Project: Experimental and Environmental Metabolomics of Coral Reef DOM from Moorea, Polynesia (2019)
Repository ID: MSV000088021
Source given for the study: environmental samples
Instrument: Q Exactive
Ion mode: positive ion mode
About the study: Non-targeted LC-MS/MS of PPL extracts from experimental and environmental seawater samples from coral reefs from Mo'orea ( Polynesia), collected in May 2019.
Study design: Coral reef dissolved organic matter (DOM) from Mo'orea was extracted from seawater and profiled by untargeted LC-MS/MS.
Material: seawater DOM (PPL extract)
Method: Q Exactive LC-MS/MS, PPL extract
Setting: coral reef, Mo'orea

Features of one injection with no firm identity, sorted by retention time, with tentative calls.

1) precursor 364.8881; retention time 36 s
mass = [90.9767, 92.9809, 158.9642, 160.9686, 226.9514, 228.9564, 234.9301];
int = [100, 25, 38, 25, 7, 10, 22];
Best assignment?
Reads as inorganic or metal-containing ion.

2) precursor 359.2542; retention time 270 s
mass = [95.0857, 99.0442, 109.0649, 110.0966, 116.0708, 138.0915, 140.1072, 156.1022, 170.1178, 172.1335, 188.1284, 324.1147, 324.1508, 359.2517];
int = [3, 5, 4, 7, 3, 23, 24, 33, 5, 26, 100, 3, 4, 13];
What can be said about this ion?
Tentative formulas, best first: C18H35N2O5+ (85% of fragment height). The first would be C18H34N2O5 as [M+H]+. If C18H35N2O5+: main product ions: 188.1284 C9H18NO3+, 172.1335 C9H18NO2+, 170.1178 C9H16NO2+, 156.1022 C8H14NO2+, 140.1072 C8H14NO+, 138.0915 C8H12NO+, 110.0966 C7H12N+, 109.0649 C7H9O+, 99.0442 C5H7O2+.

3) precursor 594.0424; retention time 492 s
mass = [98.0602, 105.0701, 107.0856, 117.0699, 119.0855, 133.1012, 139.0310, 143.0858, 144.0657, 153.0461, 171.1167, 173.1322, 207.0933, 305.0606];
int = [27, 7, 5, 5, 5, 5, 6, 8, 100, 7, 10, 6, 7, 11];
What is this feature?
By mass alone: 173.1322 C13H17+, 171.1167 C13H15+, 144.0657 C6H10NO3+, 143.0858 C11H11+, 117.0699 C9H9+, 105.0701 C8H9+, 98.0602 C5H8NO+.

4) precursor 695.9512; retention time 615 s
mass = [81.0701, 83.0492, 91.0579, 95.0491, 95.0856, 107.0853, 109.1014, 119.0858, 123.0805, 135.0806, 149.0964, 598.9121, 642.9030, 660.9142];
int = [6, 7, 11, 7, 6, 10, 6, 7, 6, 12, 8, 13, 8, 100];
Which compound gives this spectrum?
Neutral losses: H2O + NH3 to 660.9142. By mass alone: 149.0964 C10H13O+, 135.0806 C9H11O+, 123.0805 C8H11O+, 119.0858 C9H11+, 109.1014 C8H13+, 107.0853 C8H11+, 95.0856 C7H11+, 95.0491 C6H7O+, 83.0492 C5H7O+, 81.0701 C6H9+.

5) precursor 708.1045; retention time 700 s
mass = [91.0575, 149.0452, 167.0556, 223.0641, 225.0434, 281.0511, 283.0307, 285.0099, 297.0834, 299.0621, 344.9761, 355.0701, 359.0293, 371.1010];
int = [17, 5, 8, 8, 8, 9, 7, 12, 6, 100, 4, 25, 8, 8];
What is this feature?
Reads as siloxane background ion.

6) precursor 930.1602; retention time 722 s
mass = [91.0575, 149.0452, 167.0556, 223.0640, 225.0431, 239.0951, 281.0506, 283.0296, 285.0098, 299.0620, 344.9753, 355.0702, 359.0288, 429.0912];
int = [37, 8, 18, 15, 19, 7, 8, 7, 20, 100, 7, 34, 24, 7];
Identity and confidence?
Reads as siloxane background ion.

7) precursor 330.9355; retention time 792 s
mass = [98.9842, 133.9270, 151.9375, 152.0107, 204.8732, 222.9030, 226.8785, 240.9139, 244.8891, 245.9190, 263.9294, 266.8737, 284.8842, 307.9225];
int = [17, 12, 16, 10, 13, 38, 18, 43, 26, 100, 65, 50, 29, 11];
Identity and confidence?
Reads as inorganic or metal-containing ion.

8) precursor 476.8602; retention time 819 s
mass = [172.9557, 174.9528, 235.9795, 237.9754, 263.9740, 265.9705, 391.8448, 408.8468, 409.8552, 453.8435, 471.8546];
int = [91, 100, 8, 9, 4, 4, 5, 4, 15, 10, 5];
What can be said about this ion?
Reads as inorganic or metal-containing ion.

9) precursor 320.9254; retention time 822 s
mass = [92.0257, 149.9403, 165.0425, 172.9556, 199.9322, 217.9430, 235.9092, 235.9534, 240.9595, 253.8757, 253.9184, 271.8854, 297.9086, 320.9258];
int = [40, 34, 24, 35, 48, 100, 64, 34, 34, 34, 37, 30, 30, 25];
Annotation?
Reads as inorganic or metal-containing ion.
